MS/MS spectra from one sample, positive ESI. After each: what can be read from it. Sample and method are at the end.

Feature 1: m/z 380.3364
strong (>30%): 195.1230 [C8H19O5+]
medium (5-30%): 151.0955 [C6H15O4+] 177.1129 196.1249 363.3127 [C20H43O5+ (loss of NH3)]
weak (<5%): 133.0854
Annotation: [M+NH4]+ of C20H42O5; probably 3,6,9,12-Tetraoxatetracosan-1-ol, CCCCCCCCCCCCOCCOCCOCCOCCO or a near isomer. Likely class: Organooxygen compounds. tR 6.5 min.
Structure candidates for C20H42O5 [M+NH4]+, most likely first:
  0.76 3,6,9,12-Tetraoxatetracosan-1-ol, CCCCCCCCCCCCOCCOCCOCCOCCO
  0.04 2-[2-[2-[2-(3-methylundecoxy)ethoxy]ethoxy]ethoxy]ethanol, CCCCCCCCC(C)CCOCCOCCOCCOCCO
  0.20 none of these

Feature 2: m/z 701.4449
strong (>30%): 574.3442 [C29H49N3NaO7+] 701.4439 [C36H62N4NaO8+ (precursor)]
medium (5-30%): 575.3484 588.3627 589.3632
weak (<5%): 135.0792 154.0832 220.0928 220.1722 264.1546 [C10H22N3O5+] 283.2010 347.1951 351.1884 477.2943 478.2918 490.2459 [C26H36NO8+] 576.3479 590.3649
Annotation: C36H62N4NaO8+; most likely C36H62N4O8 as [M+Na]+. No structure assigned. tR 6.6 min.
Structure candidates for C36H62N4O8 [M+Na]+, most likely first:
  0.36 Veraguamide J, CCCCCC1OC(=O)C(C(C)C)N(C)C(=O)C2CCCN2C(=O)C(C(C)C)OC(=O)C(C(C)C)N(C)C(=O)C(C(C)C)NC(=O)C1C
  0.64 none of these

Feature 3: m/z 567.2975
strong (>30%): 567.2978 [C34H39N4O4+ (precursor)]
medium (5-30%): 421.2392 [C28H29N4+] 422.2427 479.2444 [C30H31N4O2+ (loss of C4H8O2)] 494.2676 [C33H36NO3+ (loss of CH3N3O)]
weak (<5%): 393.2061 407.2218 408.2262 435.2536 [C29H31N4+] 436.2629 [C31H34NO+] 465.2289 [C29H29N4O2+] 466.2341 476.2589 [C33H34NO2+ (loss of CH5N3O2)] 480.2461 493.2581 [C31H33N4O2+ (loss of C3H6O2)] 495.2716 507.2755 [C32H35N4O2+ (loss of C2H4O2)] 538.2558 [C32H34N4O4+•]
Annotation: C34H39N4O4+; most likely C34H38N4O4 as [M+H]+. No structure assigned. Likely class: Tetrapyrroles and derivatives. tR 6.7 min.

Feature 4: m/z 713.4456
strong (>30%): 600.3621 713.4464 [C37H62N4NaO8+ (precursor)]
medium (5-30%): 586.3453 601.3660
weak (<5%): 220.0934 276.1545 290.1733 351.1886 366.2966 385.2426 490.2456 [C26H36NO8+] 503.3098 504.3141 587.3493 602.3650 613.3904 [C32H54N4NaO6+] 692.4843 693.4721
Annotation: C37H62N4NaO8+; most likely C37H62N4O8 as [M+Na]+. No structure assigned. Likely class: Peptidomimetics. A better scan would help confirm this. tR 6.7 min.

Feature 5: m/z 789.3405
strong (>30%): 789.3401 [C37H59BrN4NaO8+ (precursor)]
medium (5-30%): 220.0945 [C10H15NNaO3+] 662.2390 663.2465 [C32H49BrNaO8+] 664.2364 665.2365 [C30H47BrN2NaO8+] 676.2545 677.2621 [C33H51BrNaO8+] 678.2559 679.2546 769.3568
weak (<5%): 180.0989 311.2011 [C21H27O2+] 354.0523 461.1343 666.2505 680.2630 770.3569
Annotation: Ion formula probably C37H59BrN4NaO8+. Another ion of the same compound would help confirm this. tR 6.8 min.

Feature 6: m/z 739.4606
strong (>30%): 612.3622 739.4607 [C39H64N4NaO8+ (precursor)]
medium (5-30%): 234.1106 [C11H17NNaO3+] 288.1571 613.3624
weak (<5%): 184.1272 194.1242 229.1687 361.2059 401.2387 504.2644 [C24H39N3NaO7+] 513.2855 515.3111 516.3095 614.3709 [C35H52NO8+] 626.3734 [C33H53N3NaO7+] 627.3759 718.4832
Annotation: Tentatively Veraguamide E, C#CCCCC1OC(=O)C(C(C)C)N(C)C(=O)C2CCCN2C(=O)C(C(C)CC)OC(=O)C(C(C)CC)N(C)C(=O)C(C(C)CC)NC(=O)C1C or a related isomer (C39H64N4O8, [M+Na]+). Likely class: Peptidomimetics. tR 6.9 min.

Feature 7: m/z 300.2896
strong (>30%): 300.2884
medium (5-30%): 239.2417 282.2792 [C18H36NO+ (loss of H2O)] 283.2618 [C18H35O2+ (loss of NH3)] 284.2635 298.2833
weak (<5%): 105.0695 [C8H9+] 240.2357
Annotation: Tentatively Palmitoylethanolamide, CCCCCCCCCCCCCCCC(=O)NCCO or a related isomer (C18H37NO2, [M+H]+). A better scan would help confirm this. tR 7.0 min.
Structure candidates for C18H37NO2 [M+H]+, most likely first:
  0.31 Palmitoylethanolamide, CCCCCCCCCCCCCCCC(=O)NCCO
  0.69 none of these

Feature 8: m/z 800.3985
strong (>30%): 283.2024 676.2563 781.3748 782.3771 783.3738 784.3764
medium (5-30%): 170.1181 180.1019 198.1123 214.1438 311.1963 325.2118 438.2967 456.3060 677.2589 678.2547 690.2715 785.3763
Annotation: Precursor loses NH3 to 783.3738. Small ions: 170.1181 C9H16NO2+. tR 7.2 min.

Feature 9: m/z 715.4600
strong (>30%): 602.3759 715.4615 [C37H64N4NaO8+ (precursor)]
medium (5-30%): 220.0966 [C12H14NO3+] 588.3581 [C30H51N3NaO7+] 603.3796
weak (<5%): 177.1152 180.1039 278.1735 292.1893 351.1845 490.2633 505.3206 589.3676 [C32H54NaO8+] 604.3812 615.4021 [C35H55N2O7+] 694.4852 695.4936 713.4468
Annotation: C37H64N4NaO8+; most likely C37H64N4O8 as [M+Na]+. No structure assigned. tR 7.3 min.
Structure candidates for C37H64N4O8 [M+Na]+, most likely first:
  0.48 Veraguamide I, (rel)-, CCCCCC1OC(=O)C(C(C)C)N(C)C(=O)C2CCCN2C(=O)C(C(C)CC)OC(=O)C(C(C)C)N(C)C(=O)C(C(C)C)N=C(O)C1C
  0.04 CCCCCCC1OC(=O)C(C(C)C)N(C)C(=O)C2CCCN2C(=O)C(C(C)C)OC(=O)C(C(C)C)N(C)C(=O)C(C(C)C)NC(=O)C1C (in silico)
  0.48 none of these

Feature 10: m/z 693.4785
strong (>30%): 693.4788 [C37H65N4O8+ (precursor)]
medium (5-30%): 139.1120 [C9H15O+] 170.1193 180.1012 [C10H14NO2+] 198.1156 [C13H14N2+•] 199.1089 [C9H15N2O3+] 210.1844 [C13H24NO+] 214.1443 [C11H20NO3+] 224.1985 225.2041 229.1568 [C14H19N3+•] 242.2412 283.2002 [C15H27N2O3+] 284.2089 285.2090 297.2164 [C16H29N2O3+] 311.1953 [C16H27N2O4+] 442.2945 [C27H40NO4+]
Annotation: Tentatively Veraguamide I, (rel)-, CCCCCC1OC(=O)C(C(C)C)N(C)C(=O)C2CCCN2C(=O)C(C(C)CC)OC(=O)C(C(C)C)N(C)C(=O)C(C(C)C)N=C(O)C1C or a related isomer (C37H64N4O8, [M+H]+). A better scan would help confirm this. tR 7.3 min.
Structure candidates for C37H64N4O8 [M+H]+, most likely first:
  0.57 Veraguamide I, (rel)-, CCCCCC1OC(=O)C(C(C)C)N(C)C(=O)C2CCCN2C(=O)C(C(C)CC)OC(=O)C(C(C)C)N(C)C(=O)C(C(C)C)N=C(O)C1C
  0.43 none of these

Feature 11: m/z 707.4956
strong (>30%): 707.4940 [C38H67N4O8+ (precursor)]
medium (5-30%): 100.1126 [C6H14N+] 170.1177 [C9H16NO2+] 180.1017 [C10H14NO2+] 198.1131 [C10H16NO3+] 214.1446 [C11H20NO3+] 224.2001 [C14H26NO+] 228.1599 [C12H22NO3+] 242.2110 [C14H28NO2+] 283.2014 [C15H27N2O3+] 311.1960 [C16H27N2O4+] 325.2103 [C17H29N2O4+] 456.3069 [C23H42N3O6+]
weak (<5%): 139.1114 [C9H15O+] 181.1030 297.2155 [C16H29N2O3+] 679.5018 [C37H67N4O7+ (loss of CO)] 705.4741
Annotation: C38H67N4O8+; most likely C38H66N4O8 as [M+H]+. No structure assigned. Likely class: Peptidomimetics. A better scan would help confirm this. tR 7.7 min.

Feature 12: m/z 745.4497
strong (>30%): 745.4499 [C38H66KN4O8+ (precursor)]
medium (5-30%): 184.0798 618.3474 [C31H53KN3O7+] 619.3479 742.4672
weak (<5%): 633.3632 743.4843
Annotation: C38H66KN4O8+; most likely C38H66N4O8 as [M+K]+. No structure assigned. Another ion of the same compound would help confirm this. tR 7.8 min.

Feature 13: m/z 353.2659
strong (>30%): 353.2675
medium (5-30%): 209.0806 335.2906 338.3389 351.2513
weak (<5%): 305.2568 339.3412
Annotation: Ion formula probably C19H38NaO4+. A better scan would help confirm this. tR 7.8 min.

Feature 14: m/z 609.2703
strong (>30%): 609.2692 [C35H37N4O6+ (precursor)]
medium (5-30%): 303.1863 [C21H23N2+] 430.2126 [C26H28N3O3+] 475.2136 476.2184 [C27H30N3O5+] 477.2267 485.2237 [C33H29N2O2+] 503.2415 515.2444 521.2171 [C31H29N4O4+ (loss of C4H8O2)] 531.2399 [C33H31N4O3+ (loss of C2H6O3)] 532.2445 549.2440 550.2531 559.2299 [C34H31N4O4+ (loss of CH6O2)] 560.2418 [C34H32N4O4+•] 591.2565 [C35H35N4O5+ (loss of H2O)] 592.2729
Annotation: Ion formula probably C35H37N4O6+. Likely class: Tetrapyrroles and derivatives. tR 8.0 min.

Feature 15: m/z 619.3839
strong (>30%): 149.0595 [C9H9O2+]
medium (5-30%): 105.0347 150.0647 233.1926 277.2137 321.2438 [C20H33O3+] 331.9504 349.9631 393.9665 455.9797 477.9877 540.0051
weak (<5%): 121.0644 151.0727 165.0900 475.9950 558.3941 602.0245
Annotation: Ion formula probably C35H55O9+. Another ion of the same compound would help confirm this. tR 8.0 min.

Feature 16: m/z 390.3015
strong (>30%): 107.0854 [C8H11+] 233.2259 [C17H29+] 390.2994 [C24H40NO3+ (precursor)]
medium (5-30%): 121.1001 [C9H13+] 123.1147 135.1163 [C10H15+] 149.0250 149.1316 [C11H17+] 165.1651 234.2311 330.2789 [C22H36NO+ (loss of C2H4O2)] 362.3051 [C23H40NO2+ (loss of CO)] 363.3067
weak (<5%): 131.0836 275.2329 278.2125 [C17H28NO2+] 299.2339 331.2849
Annotation: Ion formula probably C24H40NO3+. A better scan would help confirm this. tR 8.0 min.

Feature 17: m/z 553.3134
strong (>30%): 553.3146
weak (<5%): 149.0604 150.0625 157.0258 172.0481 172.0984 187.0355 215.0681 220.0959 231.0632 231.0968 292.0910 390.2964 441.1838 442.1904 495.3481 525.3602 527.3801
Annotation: Ion formula C31H46NaO7+; adduct and structure open. Another ion of the same compound would help confirm this. tR 8.2 min.

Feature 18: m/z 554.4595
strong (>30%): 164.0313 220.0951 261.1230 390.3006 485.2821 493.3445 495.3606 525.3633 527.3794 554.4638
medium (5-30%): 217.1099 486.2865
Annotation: Ion formula probably C29H64NO8+. A better scan would help confirm this. Some main peaks are unassigned, so the spectrum may be mixed. tR 8.5 min.

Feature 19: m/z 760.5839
strong (>30%): 184.0733 [C5H15NO4P+] 760.5810 [C42H83NO8P+ (precursor)]
medium (5-30%): 185.0772 345.2274 757.4865
Annotation: C42H83NO8P+; most likely C42H82NO8P as [M+H]+. No structure assigned. Likely class: Glycerophospholipids. tR 8.6 min.

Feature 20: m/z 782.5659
strong (>30%): 146.9818 [C2H5NaO4P+] 782.5660 [C42H82NNaO8P+ (precursor)]
medium (5-30%): 164.9863 184.0732 237.1527 [C17H19N+•] 247.2419 [C18H31+] 309.1933 382.2436 577.5190 578.5120 599.5013 600.4958 [C36H67NNaO4+] 723.4866 724.5027 779.4977 779.5907 780.4538 780.5638
Annotation: Probably PC 34:1, C42H82NO8P, as [M+Na]+. tR 8.7 min.

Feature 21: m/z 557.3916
strong (>30%): 301.2107 557.3889 [C31H54N2NaO5+ (precursor)]
medium (5-30%): 220.0936 [C10H15NNaO3+] 302.2152 495.3582 525.3657 [C30H50N2NaO4+ (loss of CH4O)] 555.2351
weak (<5%): 261.1229 273.2169 277.1165 371.1076 526.3681 527.3829 [C30H52N2NaO4+ (loss of CH2O)] 537.2226 538.2212 554.4075 555.3765 555.4269
Annotation: C31H54N2NaO5+; most likely C31H54N2O5 as [M+Na]+. No structure assigned. A better scan would help confirm this. tR 8.7 min.
Structure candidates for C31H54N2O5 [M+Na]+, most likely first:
  0.30 CCCCCCCCCC(C)=CC(CC=CCCC(=O)N(C)C(COC)C(=O)N1CCCC1C(C)=O)OC
  0.70 none of these

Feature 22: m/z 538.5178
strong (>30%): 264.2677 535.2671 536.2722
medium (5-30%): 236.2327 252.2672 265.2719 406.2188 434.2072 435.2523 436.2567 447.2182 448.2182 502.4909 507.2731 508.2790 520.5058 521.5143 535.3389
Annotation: Ion formula probably C34H68NO3+. Some main peaks are unassigned, so the spectrum may be mixed. tR 8.8 min.

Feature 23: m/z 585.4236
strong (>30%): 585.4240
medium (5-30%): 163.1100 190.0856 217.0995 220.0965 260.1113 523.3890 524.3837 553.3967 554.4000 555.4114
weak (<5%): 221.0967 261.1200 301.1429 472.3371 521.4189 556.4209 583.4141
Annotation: Precursor loses CH2O to 555.4114, CH4O to 553.3967. tR 9.1 min.

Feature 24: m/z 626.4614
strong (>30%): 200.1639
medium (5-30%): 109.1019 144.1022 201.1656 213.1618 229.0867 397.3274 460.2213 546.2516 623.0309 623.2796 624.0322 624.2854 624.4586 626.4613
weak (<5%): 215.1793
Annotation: Small ions: 144.1022 C7H14NO2+, 109.1019 C8H13+. tR 9.3 min.

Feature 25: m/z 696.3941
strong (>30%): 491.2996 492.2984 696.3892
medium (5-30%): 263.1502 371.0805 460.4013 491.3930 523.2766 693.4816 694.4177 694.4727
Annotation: Formula candidates: C36H58NO12+ 0.10. tR 9.4 min.

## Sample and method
Source: Cyanobacteria
Instrument: maXis
Project: Cyanobacteria Plate 32 33 34
Repository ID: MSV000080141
